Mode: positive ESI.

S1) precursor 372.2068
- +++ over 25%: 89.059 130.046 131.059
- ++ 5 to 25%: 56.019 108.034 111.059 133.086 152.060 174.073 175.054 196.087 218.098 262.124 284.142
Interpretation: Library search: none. No confident formula. Retention 11.4 min.

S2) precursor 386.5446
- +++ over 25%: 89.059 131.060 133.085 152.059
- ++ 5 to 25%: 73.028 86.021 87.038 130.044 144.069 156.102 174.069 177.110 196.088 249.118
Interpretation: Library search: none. No confident formula. Retention 11.4 min.

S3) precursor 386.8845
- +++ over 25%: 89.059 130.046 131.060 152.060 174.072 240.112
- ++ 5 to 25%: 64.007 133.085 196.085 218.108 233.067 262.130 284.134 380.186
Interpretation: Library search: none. No confident formula. Retention 11.5 min.

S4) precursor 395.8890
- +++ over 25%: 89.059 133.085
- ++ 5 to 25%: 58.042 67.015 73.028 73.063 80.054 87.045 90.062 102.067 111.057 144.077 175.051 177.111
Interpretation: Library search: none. No confident formula. Retention 11.5 min.

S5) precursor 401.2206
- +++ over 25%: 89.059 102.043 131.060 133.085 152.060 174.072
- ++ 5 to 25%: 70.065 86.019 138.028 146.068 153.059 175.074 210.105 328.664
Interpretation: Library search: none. No confident formula. Retention 11.5 min.

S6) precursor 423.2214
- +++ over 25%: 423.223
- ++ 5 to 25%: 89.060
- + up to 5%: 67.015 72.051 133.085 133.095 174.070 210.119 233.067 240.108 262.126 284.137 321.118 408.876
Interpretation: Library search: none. No confident formula. Retention 11.6 min.

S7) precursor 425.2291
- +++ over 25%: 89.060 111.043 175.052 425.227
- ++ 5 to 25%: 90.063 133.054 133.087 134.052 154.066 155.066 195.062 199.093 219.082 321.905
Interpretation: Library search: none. No confident formula. Retention 11.7 min.

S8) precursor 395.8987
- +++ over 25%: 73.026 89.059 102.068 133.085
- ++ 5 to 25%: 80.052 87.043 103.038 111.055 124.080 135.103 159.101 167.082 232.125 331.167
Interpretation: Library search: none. No confident formula. Retention 11.7 min.

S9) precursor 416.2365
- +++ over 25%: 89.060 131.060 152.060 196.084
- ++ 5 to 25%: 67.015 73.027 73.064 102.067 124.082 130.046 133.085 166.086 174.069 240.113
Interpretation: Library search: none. No confident formula. Retention 11.7 min.

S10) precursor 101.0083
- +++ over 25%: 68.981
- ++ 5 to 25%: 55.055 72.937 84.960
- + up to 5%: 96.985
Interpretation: Likely inorganic or metal-containing ion. Confidence 0.80. Retention 11.7 min.

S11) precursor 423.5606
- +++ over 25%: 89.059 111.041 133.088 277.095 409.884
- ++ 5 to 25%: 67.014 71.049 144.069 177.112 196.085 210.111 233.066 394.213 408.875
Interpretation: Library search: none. No confident formula. Retention 11.7 min.

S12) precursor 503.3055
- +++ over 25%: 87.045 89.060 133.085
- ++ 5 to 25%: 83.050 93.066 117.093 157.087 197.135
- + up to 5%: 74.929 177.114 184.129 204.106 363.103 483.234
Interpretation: [M+H]+ of C22H46O12, probably undecaethylene glycol, OCCOCCOCCOCCOCCOCCOCCOCCOCCOCCOCCO. Likely class: Organooxygen compounds. This scan alone may not settle the call. Confidence 0.90. Retention 11.7 min.
Assigned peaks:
  m/z 133.085 C6H13O3+
  m/z 89.060 C4H9O2+
  m/z 87.045 C4H7O2+
Chance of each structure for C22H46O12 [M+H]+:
  undecaethylene glycol, OCCOCCOCCOCCOCCOCCOCCOCCOCCOCCOCCO (0.90)
  other (0.10)

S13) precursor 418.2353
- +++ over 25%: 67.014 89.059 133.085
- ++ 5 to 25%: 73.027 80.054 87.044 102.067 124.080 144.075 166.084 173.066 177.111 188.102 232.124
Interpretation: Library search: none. No confident formula. Retention 11.7 min.

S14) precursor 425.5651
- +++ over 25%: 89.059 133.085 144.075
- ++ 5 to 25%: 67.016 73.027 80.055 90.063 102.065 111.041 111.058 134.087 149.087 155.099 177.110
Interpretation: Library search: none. No confident formula. Retention 11.7 min.

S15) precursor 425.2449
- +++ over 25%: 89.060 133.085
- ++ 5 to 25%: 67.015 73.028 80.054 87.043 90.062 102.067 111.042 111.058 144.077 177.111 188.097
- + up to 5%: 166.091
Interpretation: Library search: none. No confident formula. Retention 11.7 min.

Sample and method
MS platform: 6545 Q-TOF LC/MS
Run type: pooled QC
Project: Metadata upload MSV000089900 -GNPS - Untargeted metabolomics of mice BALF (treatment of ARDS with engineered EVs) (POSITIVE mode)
